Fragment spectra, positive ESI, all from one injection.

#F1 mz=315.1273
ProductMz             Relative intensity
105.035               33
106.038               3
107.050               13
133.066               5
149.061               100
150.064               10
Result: [M+H]+ of C18H18O5; probably Diethylene glycol dibenzoate, O=C(OCCOCCOC(=O)c1ccccc1)c1ccccc1 or a near isomer. (p = 0.89). Eluted at 3.7 min.
Peak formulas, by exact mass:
105.035 = C7H5O+
107.050 = C7H7O+
133.066 = C9H9O+
149.061 = C9H9O2+
Possible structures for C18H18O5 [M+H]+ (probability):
Diethylene glycol dibenzoate, O=C(OCCOCCOC(=O)c1ccccc1)c1ccccc1 48%
not listed 52%

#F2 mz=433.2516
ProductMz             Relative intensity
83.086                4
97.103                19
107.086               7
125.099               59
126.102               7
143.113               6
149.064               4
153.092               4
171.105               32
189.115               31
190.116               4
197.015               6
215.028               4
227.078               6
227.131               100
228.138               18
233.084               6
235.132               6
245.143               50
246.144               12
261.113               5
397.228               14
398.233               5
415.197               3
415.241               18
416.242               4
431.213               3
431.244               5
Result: Losses from the precursor: H2O to 415.241, 2 H2O to 397.228. Eluted at 4.9 min.

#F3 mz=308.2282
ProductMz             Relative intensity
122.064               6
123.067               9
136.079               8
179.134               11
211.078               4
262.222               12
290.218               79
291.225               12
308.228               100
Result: Losses from the precursor: H2O to 290.218, CH2O2 to 262.222. Eluted at 4.3 min.

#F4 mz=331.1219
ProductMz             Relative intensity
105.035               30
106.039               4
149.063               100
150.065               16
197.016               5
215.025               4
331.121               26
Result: Ion formula probably C18H19O6+. This scan alone may not settle the call. Some main peaks are unassigned, so the spectrum may be mixed. Eluted at 4.8 min.

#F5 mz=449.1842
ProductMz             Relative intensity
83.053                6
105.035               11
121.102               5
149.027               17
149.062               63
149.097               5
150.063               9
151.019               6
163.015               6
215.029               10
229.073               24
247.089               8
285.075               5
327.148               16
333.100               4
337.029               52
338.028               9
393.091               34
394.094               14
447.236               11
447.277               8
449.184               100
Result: Ion formula probably C21H30NaO9+. This scan alone may not settle the call. Some main peaks are unassigned, so the spectrum may be mixed. Eluted at 5.2 min.

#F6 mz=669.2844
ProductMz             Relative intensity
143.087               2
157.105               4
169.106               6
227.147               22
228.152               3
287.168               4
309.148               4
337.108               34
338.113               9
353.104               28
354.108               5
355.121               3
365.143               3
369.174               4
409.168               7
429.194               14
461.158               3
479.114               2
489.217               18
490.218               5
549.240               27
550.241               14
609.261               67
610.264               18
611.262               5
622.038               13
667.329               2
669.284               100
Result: Losses from the precursor: C2H4O2 to 609.261, C6H12O6 to 489.217. Eluted at 5.3 min.

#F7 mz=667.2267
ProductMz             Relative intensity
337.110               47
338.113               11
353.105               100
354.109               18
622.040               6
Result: Candidate ion formulas, none certain: C31H39O16+ 0.36. Eluted at 5.2 min.

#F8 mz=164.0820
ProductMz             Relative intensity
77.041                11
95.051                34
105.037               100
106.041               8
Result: Ion formula probably C8H10N3O+. Some main peaks are unassigned, so the spectrum may be mixed. Eluted at 4.4 min.

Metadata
Species: Homo sapiens
Mass spectrometer: maXis
Study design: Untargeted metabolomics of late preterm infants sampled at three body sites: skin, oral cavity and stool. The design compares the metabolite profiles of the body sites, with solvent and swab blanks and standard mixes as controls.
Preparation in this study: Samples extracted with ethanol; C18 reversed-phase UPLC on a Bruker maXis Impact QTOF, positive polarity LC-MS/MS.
Clinical group: healthy late preterm infant
Material: skin swab
Method: C18 RP-UPLC maXis Impact positive mode
MassIVE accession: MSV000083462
